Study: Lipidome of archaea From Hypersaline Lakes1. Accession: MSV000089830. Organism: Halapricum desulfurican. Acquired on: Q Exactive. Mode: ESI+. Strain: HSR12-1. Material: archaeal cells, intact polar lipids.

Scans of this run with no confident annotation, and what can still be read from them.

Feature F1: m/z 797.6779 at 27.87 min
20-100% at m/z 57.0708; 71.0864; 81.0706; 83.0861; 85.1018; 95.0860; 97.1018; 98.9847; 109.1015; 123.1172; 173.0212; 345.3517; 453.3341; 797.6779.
Fragments with one fitting formula: 123.1172 C9H15+, 109.1015 C8H13+, 97.1018 C7H13+, 95.0860 C7H11+, 85.1018 C6H13+, 83.0861 C6H11+, 81.0706 C6H9+, 71.0864 C5H11+.

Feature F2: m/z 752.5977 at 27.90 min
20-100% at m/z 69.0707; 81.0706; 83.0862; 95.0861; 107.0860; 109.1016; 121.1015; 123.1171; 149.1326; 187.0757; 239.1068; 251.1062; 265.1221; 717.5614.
Likely formula C51H74O3 ([M+NH4]+, ion C51H78NO3+). (p = 0.79).
Peak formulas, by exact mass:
- m/z 69.0707 C5H9+
- m/z 81.0706 C6H9+
- m/z 83.0862 C6H11+
- m/z 95.0861 C7H11+
- m/z 107.0860 C8H11+
- m/z 109.1016 C8H13+
- m/z 121.1015 C9H13+
- m/z 123.1171 C9H15+
- m/z 149.1326 C11H17+
- m/z 187.0757 C12H11O2+
- m/z 239.1068 C16H15O2+

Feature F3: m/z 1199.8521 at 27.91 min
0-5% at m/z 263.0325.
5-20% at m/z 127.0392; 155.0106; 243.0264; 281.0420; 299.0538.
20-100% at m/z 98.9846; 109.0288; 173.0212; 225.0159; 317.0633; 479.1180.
Fragments with one fitting formula: 127.0392 C6H7O3+, 109.0288 C6H5O2+.

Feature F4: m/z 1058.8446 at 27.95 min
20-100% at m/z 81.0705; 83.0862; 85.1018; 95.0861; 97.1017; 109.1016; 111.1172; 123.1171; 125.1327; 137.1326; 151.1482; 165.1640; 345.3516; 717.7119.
Fragments with one fitting formula: 125.1327 C9H17+, 123.1171 C9H15+, 111.1172 C8H15+, 109.1016 C8H13+, 97.1017 C7H13+, 95.0861 C7H11+, 85.1018 C6H13+, 83.0862 C6H11+, 81.0705 C6H9+.

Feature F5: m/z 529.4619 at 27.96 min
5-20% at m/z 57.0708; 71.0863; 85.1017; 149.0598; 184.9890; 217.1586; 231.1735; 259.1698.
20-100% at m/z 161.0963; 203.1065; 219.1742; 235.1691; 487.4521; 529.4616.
Tentative composition C35H61O3+. (p = 0.61).
Peak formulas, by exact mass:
- m/z 57.0708 C4H9+
- m/z 71.0863 C5H11+
- m/z 85.1017 C6H13+
- m/z 149.0598 C9H9O2+
- m/z 161.0963 C11H13O+
- m/z 259.1698 C17H23O2+
- m/z 487.4521 C33H59O2+
- m/z 529.4616 precursor
Possible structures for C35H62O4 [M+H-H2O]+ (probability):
- CCCCCCCCCCCCCCCCCCOC(=O)CC(O)c1cc(C(C)(C)C)c(O)c(C(C)(C)C)c1: 0.30
- not listed: 0.70

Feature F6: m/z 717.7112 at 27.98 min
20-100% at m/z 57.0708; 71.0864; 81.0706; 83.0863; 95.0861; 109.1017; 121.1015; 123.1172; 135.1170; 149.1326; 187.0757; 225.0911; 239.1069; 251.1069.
Fragments with one fitting formula: 135.1170 C10H15+, 123.1172 C9H15+, 121.1015 C9H13+, 109.1017 C8H13+, 95.0861 C7H11+, 83.0863 C6H11+, 81.0706 C6H9+, 71.0864 C5H11+. Formula candidates: C48H93O3+ (score 0.24, explains 63%).

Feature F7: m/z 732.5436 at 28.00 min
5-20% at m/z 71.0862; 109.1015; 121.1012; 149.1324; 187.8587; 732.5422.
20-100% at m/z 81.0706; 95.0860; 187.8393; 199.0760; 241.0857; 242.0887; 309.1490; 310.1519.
Fragments with one fitting formula: 109.1015 C8H13+, 95.0860 C7H11+, 81.0706 C6H9+, 71.0862 C5H11+.

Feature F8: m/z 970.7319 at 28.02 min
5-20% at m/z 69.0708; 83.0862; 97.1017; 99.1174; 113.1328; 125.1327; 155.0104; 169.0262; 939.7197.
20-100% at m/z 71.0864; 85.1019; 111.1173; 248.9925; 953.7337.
Fragments with one fitting formula: 125.1327 C9H17+, 113.1328 C8H17+, 111.1173 C8H15+, 99.1174 C7H15+, 97.1017 C7H13+, 85.1019 C6H13+, 83.0862 C6H11+.
